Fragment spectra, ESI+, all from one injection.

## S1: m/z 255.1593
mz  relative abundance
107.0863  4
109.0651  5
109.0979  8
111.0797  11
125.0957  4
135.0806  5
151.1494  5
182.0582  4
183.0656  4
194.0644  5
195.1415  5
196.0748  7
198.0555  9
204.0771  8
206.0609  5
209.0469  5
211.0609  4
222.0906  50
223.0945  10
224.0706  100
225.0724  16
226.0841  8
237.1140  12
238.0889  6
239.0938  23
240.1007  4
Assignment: Ion formula C14H23O4+; adduct and structure open. This scan alone may not settle the call. Some main peaks are unassigned, so the spectrum may be mixed. It comes off at 3.5 min.

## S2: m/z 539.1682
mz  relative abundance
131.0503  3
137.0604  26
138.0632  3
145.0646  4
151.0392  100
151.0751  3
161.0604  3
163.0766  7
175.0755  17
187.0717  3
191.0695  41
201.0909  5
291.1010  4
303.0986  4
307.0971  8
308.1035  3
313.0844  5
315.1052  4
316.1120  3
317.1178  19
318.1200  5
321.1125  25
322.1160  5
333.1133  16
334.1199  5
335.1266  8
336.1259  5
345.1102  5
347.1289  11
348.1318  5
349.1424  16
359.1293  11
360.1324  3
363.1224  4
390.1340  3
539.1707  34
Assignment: Low-mass fragments fit 137.0604 C8H9O2+. It comes off at 3.6 min.

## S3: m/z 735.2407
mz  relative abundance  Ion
151.0393  3
379.1152  84  C20H20NaO6+
380.1184  17
381.1307  100  C20H22NaO6+
382.1351  15
Assignment: Tentative composition C40H40NaO12+. (p = 0.76). It comes off at 3.1 min.

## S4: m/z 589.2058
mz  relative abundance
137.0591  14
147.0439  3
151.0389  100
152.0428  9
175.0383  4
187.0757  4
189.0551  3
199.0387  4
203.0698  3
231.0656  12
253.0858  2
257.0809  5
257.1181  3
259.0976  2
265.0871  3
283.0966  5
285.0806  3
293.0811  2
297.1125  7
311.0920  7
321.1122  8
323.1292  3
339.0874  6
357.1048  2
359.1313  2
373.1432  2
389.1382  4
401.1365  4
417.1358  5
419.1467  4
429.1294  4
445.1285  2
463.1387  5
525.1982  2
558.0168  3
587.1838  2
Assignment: Not annotated. It comes off at 3.3 min.

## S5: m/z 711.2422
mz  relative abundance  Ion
131.0498  2
137.0605  11  C8H9O2+
138.0647  4
147.0404  3
151.0391  100  C8H7O3+
152.0442  7
153.0546  14  C8H9O3+
167.0335  6  C8H7O4+
253.0932  3
259.0961  8  C15H15O4+
260.1019  2
297.1113  8
309.1136  5  C19H17O4+
313.1100  4
321.1176  3
325.1049  3
335.1238  3
337.1104  5
339.1230  4
351.1207  3
362.1094  3
363.1207  3
365.1341  3
367.1578  3
389.1440  4  C17H25O10+
391.1172  3
415.1228  3
419.1482  4  C25H23O6+
467.1481  3
498.1815  4
499.1743  7  C30H27O7+
500.1742  3
517.1844  3
526.2054  3
541.1842  4
691.2241  3
Assignment: Tentative composition C40H39O12+. (p = 0.86). It comes off at 3.3 min.

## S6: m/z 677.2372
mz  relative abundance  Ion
137.0593  31  C8H9O2+
151.0396  100  C8H7O3+
152.0432  8
189.0531  4
201.0957  4
203.0697  7  C12H11O3+
205.0516  7
259.0892  7
277.0831  5
285.0826  7  C9H17O10+
291.1028  5  C19H15O3+
297.1163  4
307.0980  5  C19H15O4+
309.1134  4  C19H17O4+
313.1072  11  C18H17O5+
321.1142  12
322.1165  4
323.1328  8
325.1031  7
335.1240  10
337.1038  11
337.1403  5
339.1185  10  C27H15+
353.1315  5
365.1383  10  C22H21O5+
399.1240  4  C25H19O5+
496.1541  4
499.1745  4  C30H27O7+
509.1653  5
524.1821  4
535.1747  5  C33H27O7+
551.1760  5
555.1857  4
622.0326  14
661.2424  7
674.3765  6
Assignment: Tentative composition C40H37O10+. Another ion of the same compound would help confirm this. (p = 0.63). It comes off at 3.6 min.

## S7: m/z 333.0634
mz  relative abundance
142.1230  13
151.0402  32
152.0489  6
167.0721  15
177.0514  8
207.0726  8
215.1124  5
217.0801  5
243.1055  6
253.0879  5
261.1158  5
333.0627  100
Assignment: Tentative composition C12H14N4NaO4S+. This scan alone may not settle the call. It comes off at 2.9 min.

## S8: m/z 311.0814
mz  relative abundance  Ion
92.0501  22  C6H6N+
93.0556  3
108.0448  42  C6H6NO+
109.0488  2
127.0501  4  C5H7N2O2+
137.0596  4  C8H9O2+
141.0530  6
154.0611  9  C6H8N3O2+
155.0695  7
156.0116  37  C6H6NO2S+
156.0771  100  C6H10N3O2+
157.0795  7
173.0583  10  C9H7N3O+•
218.0227  10  C6H8N3O4S+
230.0805  5
245.1034  11  C12H13N4O2+
311.0818  12  C12H15N4O4S+ precursor
Assignment: [M+H]+ of C12H14N4O4S, probably Sulfadimethoxine, COc1cc(NS(=O)(=O)c2ccc(N)cc2)nc(OC)n1. Likely class: Benzene and substituted derivatives. (p = 0.79). It comes off at 3.0 min.
Candidates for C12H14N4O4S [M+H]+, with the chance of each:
Sulfadimethoxine, COc1cc(NS(=O)(=O)c2ccc(N)cc2)nc(OC)n1 0.79
sulphamoprine, COc1cc(OC)nc(NS(=O)(=O)c2ccc(N)cc2)n1 0.09
Sulfadoxine, COc1ncnc(NS(=O)(=O)c2ccc(N)cc2)c1OC 0.05
other 0.07

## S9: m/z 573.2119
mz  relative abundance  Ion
131.0507  7
137.0597  58  C8H9O2+
138.0625  5
151.0392  100  C8H7O3+
152.0421  8
163.0752  10  C10H11O2+
169.0636  5
175.0397  7  C10H7O3+
175.0753  9  C11H11O2+
181.0655  6  C13H9O+
183.0794  6
187.0759  13  C12H11O2+
189.0556  7  C11H9O3+
191.0702  9  C11H11O3+
201.0913  14  C13H13O2+
203.0707  5  C12H11O3+
207.0649  4  C11H11O4+
213.0897  12
215.1067  18  C14H15O2+
217.0860  9  C13H13O3+
219.0654  15  C12H11O4+
225.0915  6  C15H13O2+
229.0853  7
253.0882  5
259.0966  20  C15H15O4+
297.1107  11
309.1128  7  C19H17O4+
325.1073  7  C19H17O5+
337.1446  6  C21H21O4+
347.1263  5
375.1583  14
376.1618  4
403.1546  11  C25H23O5+
404.1573  5
421.1634  7
431.1471  7
Assignment: Tentative composition C33H33O9+. (p = 0.75). It comes off at 3.4 min.

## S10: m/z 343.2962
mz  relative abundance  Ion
109.1022  3
137.0588  3
145.0671  2
151.0390  32
151.0771  3
152.0444  3
159.0806  8  C11H11O+
183.1743  7  C12H23O+
191.1066  3
204.0784  3
205.0834  2
219.1024  4
240.2322  100  C15H30NO+
241.2362  17
310.1207  2
Assignment: Ion formula C19H39N2O3+; adduct and structure open. Likely class: Carboxylic acids and derivatives. This scan alone may not settle the call. (p = 0.98). It comes off at 3.6 min.

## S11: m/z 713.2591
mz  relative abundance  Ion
137.0601  17  C8H9O2+
151.0401  100  C8H7O3+
152.0433  15
153.0520  4
173.0595  6  C11H9O2+
175.0751  7  C11H11O2+
191.0685  4
205.0869  9  C12H13O3+
233.0807  74  C13H13O4+
234.0847  14
245.0809  9  C14H13O4+
259.0959  12
277.0867  6  C18H13O3+
293.0798  4
293.1168  6  C19H17O3+
307.1005  8
308.1038  4
309.1134  15  C19H17O4+
310.1186  4
311.0959  4
311.1312  11
321.1153  8
323.1287  19  C20H19O4+
324.1008  4
325.1404  5
326.1161  7
327.1259  4
339.1141  4
341.1361  10
351.1216  6
367.1550  4  C22H23O5+
369.1328  27  C21H21O6+
370.1397  6
381.1265  4
631.2296  4
677.2449  4
Assignment: Tentative composition C40H41O12+. (p = 0.59). It comes off at 3.2 min.

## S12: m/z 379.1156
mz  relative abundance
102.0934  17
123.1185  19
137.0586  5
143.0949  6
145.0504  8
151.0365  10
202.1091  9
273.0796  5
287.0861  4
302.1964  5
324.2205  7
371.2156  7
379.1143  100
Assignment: Tentative composition C20H20NaO6+. This scan alone may not settle the call. It comes off at 3.1 min.

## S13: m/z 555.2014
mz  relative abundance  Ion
103.0543  9  C8H7+
131.0490  10  C9H7O+
137.0598  100  C8H9O2+
138.0639  9
147.0434  12  C9H7O2+
151.0401  17  C8H7O3+
175.0391  49  C10H7O3+
199.0750  22  C13H11O2+
207.0644  13
233.0800  10
291.1010  29  C19H15O3+
292.1028  12
308.1013  8
321.1110  81
322.1180  16
323.1251  15
327.1022  7  C22H15O3+
333.1144  7
353.1170  20  C24H17O3+
354.1219  13
357.1126  7  C23H17O4+
359.1264  12
371.1266  23
372.1355  8
381.1105  20
382.1174  10
383.1201  8
385.1452  25  C25H21O4+
386.1463  14
398.1158  10  C25H18O5+•
399.1228  46  C25H19O5+
400.1270  19
413.1366  35
431.1492  90  C26H23O6+
432.1531  22
433.1551  8
Assignment: Tentative composition C33H31O8+. Another ion of the same compound would help confirm this. (p = 0.72). It comes off at 3.4 min.

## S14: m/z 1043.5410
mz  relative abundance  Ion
85.0288  8  C4H5O2+
97.0276  8  C5H5O2+
111.0436  12  C6H7O2+
115.0391  13  C5H7O3+
126.0554  8
129.0537  35
138.0551  17
147.0656  72  C6H11O4+
149.1327  8  C11H17+
151.0388  7  C8H7O3+
189.1626  8
205.1598  12  C14H21O+
207.1734  10
219.1380  13  C14H19O2+
225.0739  22
233.1544  12  C15H21O2+
239.0903  19
243.0856  18
257.1026  27  C12H17O6+
273.0977  13  C12H17O7+
274.0913  10
275.1139  14  C12H19O7+
279.1077  35  C11H19O8+
293.1236  47  C12H21O8+
294.1254  8
309.1144  9
366.1410  8
381.2816  10
393.3165  18  C28H41O+
395.3305  13  C28H43O+
409.3092  7
421.3116  100  C29H41O2+
422.3139  32
439.3221  88  C29H43O3+
440.3275  21
585.3748  9
Assignment: Tentatively Ciwujianoside C1, C=C1CCC2(C(=O)OC3OC(COC4OC(CO)C(OC5OC(C)C(O)C(O)C5O)C(O)C4O)C(O)C(O)C3O)CCC3(C)C(=CCC4C5(C)CCC(OC6OCC(O)C(O)C6O)C(C)(C)C5CCC43C)C2C1 or a related isomer (C52H82O21, [M+H]+). (p = 0.51). It comes off at 3.4 min.

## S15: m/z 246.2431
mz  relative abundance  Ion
70.0666  4
88.0763  10  C4H10NO+
95.0873  4
97.1010  4  C7H13+
106.0866  7  C4H12NO2+
156.9896  4
173.1364  4
202.2156  11
228.2321  29  C14H30NO+
229.2329  4
246.2433  100  C14H32NO2+ precursor
Assignment: Ion formula C14H32NO2+; adduct and structure open. This scan alone may not settle the call. (p = 0.98). It comes off at 3.2 min.
Candidates, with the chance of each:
2-[decyl(2-hydroxyethyl)amino]ethanol, CCCCCCCCCCN(CCO)CCO as [M+H]+ 0.09
Myristic acid, CCCCCCCCCCCCCC(=O)O as [M+NH4]+ 0.06
other 0.85

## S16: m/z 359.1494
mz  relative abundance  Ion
129.0692  6  C10H9+
137.0590  8  C8H9O2+
145.0651  10  C10H9O+
149.0597  7  C9H9O2+
151.0393  63  C8H7O3+
151.0748  7  C9H11O2+
152.0420  6
157.0651  10  C11H9O+
159.0806  8  C11H11O+
173.0598  30  C11H9O2+
174.0658  7
177.0916  9  C11H13O2+
187.0751  12  C12H11O2+
189.0904  12  C12H13O2+
190.0626  15  C11H10O3+•
201.0541  5  C12H9O3+
205.0858  36  C12H13O3+
206.0894  6
215.0712  9  C13H11O3+
218.0578  6
219.0811  5
233.0808  100  C13H13O4+
234.0845  16
247.0748  7  C17H11O2+
249.0906  4  C17H13O2+
251.1076  8  C17H15O2+
253.1219  5  C17H17O2+
279.1010  18
280.1077  8
281.0800  6
281.1176  9  C18H17O3+
296.1042  35  C18H16O4+•
297.1105  12
311.1281  79  C19H19O4+
312.1317  20
329.1375  5
Assignment: C20H23O6+; most likely C20H22O6 as [M+H]+. No structure assigned. (p = 0.83). It comes off at 3.0 min.
Candidates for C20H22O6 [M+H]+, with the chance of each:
pinoresinol, COc1cc(C2OCC3C(c4ccc(O)c(OC)c4)OCC23)ccc1O 0.13
COc1cc(C(=O)C2COC(c3ccc(O)c(OC)c3)C2C)ccc1O 0.07
other 0.80
